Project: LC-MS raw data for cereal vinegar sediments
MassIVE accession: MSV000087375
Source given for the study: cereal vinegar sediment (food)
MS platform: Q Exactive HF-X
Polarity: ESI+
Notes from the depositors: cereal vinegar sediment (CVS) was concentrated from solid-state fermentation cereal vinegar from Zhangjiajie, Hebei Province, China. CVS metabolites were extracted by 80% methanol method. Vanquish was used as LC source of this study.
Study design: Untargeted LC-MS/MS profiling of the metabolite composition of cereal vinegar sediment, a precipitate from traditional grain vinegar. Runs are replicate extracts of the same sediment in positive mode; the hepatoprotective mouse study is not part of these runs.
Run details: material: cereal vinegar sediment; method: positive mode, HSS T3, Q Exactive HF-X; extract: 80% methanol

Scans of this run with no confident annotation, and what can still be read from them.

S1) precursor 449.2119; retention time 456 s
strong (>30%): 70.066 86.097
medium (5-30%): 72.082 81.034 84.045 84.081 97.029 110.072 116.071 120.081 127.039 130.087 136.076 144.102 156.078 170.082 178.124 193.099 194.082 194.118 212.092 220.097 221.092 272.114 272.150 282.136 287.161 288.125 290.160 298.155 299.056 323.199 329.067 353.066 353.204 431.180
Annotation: Tentative formulas, best first: C19H33N2O10+ (78% of fragment height). Losses from the precursor: C6H10O5 to 287.161. Small ions: 170.082 C8H12NO3+, 156.078 C6H10N3O2+, 144.102 C7H14NO2+, 136.076 C8H10NO+, 130.087 C6H12NO2+, 127.039 C6H7O3+, 120.081 C8H10N+, 116.071 C5H10NO2+, 110.072 C5H8N3+, 97.029 C5H5O2+, 86.097 C5H12N+, 84.081 C5H10N+, 84.045 C4H6NO+, 81.034 C5H5O+, 72.082 C4H10N+, 70.066 C4H8N+. Commonly read as 120.081 (phenylalanine immonium), 86.097 (leucine or isoleucine immonium), 70.066 (proline immonium), though other structures fit.

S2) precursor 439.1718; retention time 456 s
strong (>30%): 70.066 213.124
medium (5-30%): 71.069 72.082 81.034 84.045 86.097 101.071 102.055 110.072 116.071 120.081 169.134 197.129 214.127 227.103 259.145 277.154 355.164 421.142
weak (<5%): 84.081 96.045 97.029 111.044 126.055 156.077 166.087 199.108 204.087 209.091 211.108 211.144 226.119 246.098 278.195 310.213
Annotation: Tentative formulas, best first: C21H23N6O5+ (85% of fragment height). Small ions: 169.134 C9H17N2O+, 120.081 C8H10N+, 116.071 C5H10NO2+, 110.072 C5H8N3+, 102.055 C4H8NO2+, 101.071 C4H9N2O+, 86.097 C5H12N+, 84.045 C4H6NO+, 81.034 C5H5O+, 70.066 C4H8N+. Commonly read as 86.097 (leucine or isoleucine immonium), 70.066 (proline immonium), though other structures fit.

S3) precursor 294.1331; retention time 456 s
strong (>30%): 294.134 [precursor]
medium (5-30%): 70.066 [C4H8N+] 81.034 [C5H5O+] 84.045 [C4H6NO+] 86.097 [C5H12N+] 110.061 [C6H8NO+] 142.050 [C6H8NO3+] 170.045 [C7H8NO4+] 193.097 194.081 [C10H12NO3+] 194.101 207.064 248.091 266.150 276.147
weak (<5%): 72.081 [C4H10N+] 96.045 [C5H6NO+] 114.055 [C5H8NO2+] 116.071 [C5H10NO2+] 120.081 [C8H10N+] 124.040 [C6H6NO2+] 129.066 136.076 [C8H10NO+] 152.071 [C8H10NO2+] 166.087 [C9H12NO2+] 180.066 [C9H10NO3+] 204.066 [C11H10NO3+ (C4H10O2 lost)] 206.081 [C11H12NO3+ (C4H8O2 lost)] 223.108 230.082 [C13H12NO3+ (C2H8O2 lost)] 231.066 [C13H11O4+ (C2H9NO lost)] 234.076 [C12H12NO4+ (C3H8O lost)] 248.176 258.132 276.086 277.119
Annotation: Tentative composition C15H20NO5+.

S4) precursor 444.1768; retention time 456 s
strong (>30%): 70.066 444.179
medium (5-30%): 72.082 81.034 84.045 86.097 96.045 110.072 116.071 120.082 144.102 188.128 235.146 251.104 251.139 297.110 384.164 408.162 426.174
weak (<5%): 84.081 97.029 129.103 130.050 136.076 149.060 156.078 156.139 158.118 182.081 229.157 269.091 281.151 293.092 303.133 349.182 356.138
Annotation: Small ions: 156.139 C9H18NO+, 144.102 C7H14NO2+, 136.076 C8H10NO+, 130.050 C5H8NO3+, 129.103 C6H13N2O+, 120.082 C8H10N+, 116.071 C5H10NO2+, 110.072 C5H8N3+, 97.029 C5H5O2+, 96.045 C5H6NO+, 86.097 C5H12N+, 84.081 C5H10N+, 84.045 C4H6NO+, 81.034 C5H5O+, 72.082 C4H10N+, 70.066 C4H8N+. Commonly read as 120.082 (phenylalanine immonium), 110.072 (histidine immonium), 86.097 (leucine or isoleucine immonium), though other structures fit.

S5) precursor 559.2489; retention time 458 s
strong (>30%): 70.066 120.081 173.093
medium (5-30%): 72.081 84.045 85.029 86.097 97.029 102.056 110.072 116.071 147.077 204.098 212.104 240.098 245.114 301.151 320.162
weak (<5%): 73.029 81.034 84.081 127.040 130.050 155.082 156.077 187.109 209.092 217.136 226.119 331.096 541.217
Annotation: Small ions: 173.093 C7H13N2O3+, 147.077 C5H11N2O3+, 120.081 C8H10N+, 116.071 C5H10NO2+, 110.072 C5H8N3+, 102.056 C4H8NO2+, 97.029 C5H5O2+, 86.097 C5H12N+, 85.029 C4H5O2+, 84.045 C4H6NO+, 72.081 C4H10N+, 70.066 C4H8N+. Commonly read as 120.081 (phenylalanine immonium), 86.097 (leucine or isoleucine immonium), 70.066 (proline immonium), though other structures fit.

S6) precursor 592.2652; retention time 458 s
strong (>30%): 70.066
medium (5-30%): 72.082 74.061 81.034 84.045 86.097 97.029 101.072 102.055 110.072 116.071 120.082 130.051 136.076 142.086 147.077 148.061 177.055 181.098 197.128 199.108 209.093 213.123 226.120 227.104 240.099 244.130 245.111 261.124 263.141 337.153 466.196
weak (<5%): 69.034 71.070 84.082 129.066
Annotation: Tentative formulas, best first: C32H38N3O8+ (91% of fragment height). Small ions: 147.077 C5H11N2O3+, 136.076 C8H10NO+, 130.051 C5H8NO3+, 120.082 C8H10N+, 116.071 C5H10NO2+, 110.072 C5H8N3+, 102.055 C4H8NO2+, 101.072 C4H9N2O+, 97.029 C5H5O2+, 86.097 C5H12N+, 84.045 C4H6NO+, 81.034 C5H5O+, 72.082 C4H10N+, 70.066 C4H8N+. Commonly read as 86.097 (leucine or isoleucine immonium), 84.045 (glutamate or glutamine fragment), 70.066 (proline immonium), though other structures fit.

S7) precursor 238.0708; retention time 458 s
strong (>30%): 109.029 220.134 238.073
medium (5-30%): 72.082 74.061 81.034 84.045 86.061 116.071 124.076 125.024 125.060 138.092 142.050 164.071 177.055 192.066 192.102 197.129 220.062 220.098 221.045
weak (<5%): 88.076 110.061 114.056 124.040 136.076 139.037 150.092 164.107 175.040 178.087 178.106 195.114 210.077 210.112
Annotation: Likely formula C11H11NO5 ([M+H]+, ion C11H12NO5+).

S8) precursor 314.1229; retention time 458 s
strong (>30%): 70.066 [C4H8N+] 86.097 [C5H12N+] 230.067 [C9H12NO6+ (C5H8O lost)] 250.108 [C13H16NO4+ (CH2O2 + H2O lost)] 268.114
medium (5-30%): 56.050 [C3H6N+] 72.081 [C4H10N+] 81.034 [C5H5O+] 97.029 [C5H5O2+] 98.097 [C6H12N+] 100.076 [C5H10NO+] 102.055 [C4H8NO2+] 116.071 [C5H10NO2+] 132.102 [C6H14NO2+] 151.087 155.118 156.066 [C7H10NO3+] 157.134 166.053 168.066 [C8H10NO3+] 169.069 169.134 183.113 186.041 [C7H8NO5+] 193.098 194.101 201.124 204.103 [C12H14NO2+] 215.140 232.098 [C13H14NO3+ (CH6O4 lost)] 240.144 268.144 270.100 284.134 286.149 296.116
Annotation: Tentative composition C14H20NO7+. Class: Carboxylic acids and derivatives.
